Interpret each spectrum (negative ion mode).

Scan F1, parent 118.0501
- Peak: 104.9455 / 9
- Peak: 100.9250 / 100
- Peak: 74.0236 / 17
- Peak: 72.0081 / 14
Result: Ion formula C4H8NO3-; adduct and structure open. A better scan would help confirm this. The spectrum may be mixed. Retention time: 3.8 min. CE 57.

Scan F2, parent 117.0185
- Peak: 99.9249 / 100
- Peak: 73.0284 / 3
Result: Ion formula C4H5O4-; adduct and structure open. The spectrum may be mixed. Retention time: 3.8 min. CE 57.

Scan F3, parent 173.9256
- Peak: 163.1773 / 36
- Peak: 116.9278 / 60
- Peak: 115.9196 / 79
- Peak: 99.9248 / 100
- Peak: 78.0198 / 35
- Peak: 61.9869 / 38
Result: Reads as metal adduct ion. Retention time: 3.8 min. CE 57.

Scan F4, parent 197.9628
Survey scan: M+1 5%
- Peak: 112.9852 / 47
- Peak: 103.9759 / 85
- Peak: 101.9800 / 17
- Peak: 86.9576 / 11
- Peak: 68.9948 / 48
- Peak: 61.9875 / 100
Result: Probably not a sample metabolite as such: salt cluster ion, C2NO5F3Na-. Retention time: 3.8 min. CE 57.

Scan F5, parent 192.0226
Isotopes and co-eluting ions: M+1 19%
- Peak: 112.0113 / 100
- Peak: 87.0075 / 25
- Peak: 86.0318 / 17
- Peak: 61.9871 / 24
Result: Best ion formula, uncertain: C6H7O7-. What was isolated is the M+1 isotope of that ion. Retention time: 3.8 min. CE 57.

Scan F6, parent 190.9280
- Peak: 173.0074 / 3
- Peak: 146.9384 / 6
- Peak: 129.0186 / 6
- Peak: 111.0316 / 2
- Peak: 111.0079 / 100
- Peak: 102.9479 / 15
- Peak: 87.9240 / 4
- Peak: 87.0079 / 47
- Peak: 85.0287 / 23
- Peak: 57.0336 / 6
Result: Reads as inorganic or metal-containing ion. A better scan would help confirm this. The spectrum may be mixed. Retention time: 3.8 min. CE 57.

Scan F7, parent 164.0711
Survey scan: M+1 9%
- Peak: 164.0712 / 71 C9H10NO2- precursor
- Peak: 147.9537 / 8
- Peak: 147.0445 / 100 C9H7O2- loss of NH3
- Peak: 72.0080 / 29 C2H2NO2- loss of C7H8
Result: C9H10NO2-; most likely C9H11NO2 as [M-H]-. No structure assigned. Retention time: 3.8 min. CE 57.
Chance of each structure for C9H11NO2 [M-H]-: 0.30 Phenylalanine, NC(Cc1ccccc1)C(=O)O; 0.70 not listed

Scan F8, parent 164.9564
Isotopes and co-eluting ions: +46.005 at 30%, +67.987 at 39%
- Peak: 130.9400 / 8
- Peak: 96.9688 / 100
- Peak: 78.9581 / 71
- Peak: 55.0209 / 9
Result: Reads as inorganic or metal-containing ion. Retention time: 3.8 min. CE 57.

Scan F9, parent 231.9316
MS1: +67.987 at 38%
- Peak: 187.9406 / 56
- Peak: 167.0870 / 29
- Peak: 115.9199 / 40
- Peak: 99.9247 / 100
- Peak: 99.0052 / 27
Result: Reads as inorganic or metal-containing ion. Retention time: 3.8 min. CE 57.

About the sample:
Instrument: Thermo Q Exactive HF hybrid Orbitrap
Run type: medium control
Dose: 20 µM
Treatment: Nalidixicacid
Material: bacterial growth medium
Medium: Brain Heart Infusion
Data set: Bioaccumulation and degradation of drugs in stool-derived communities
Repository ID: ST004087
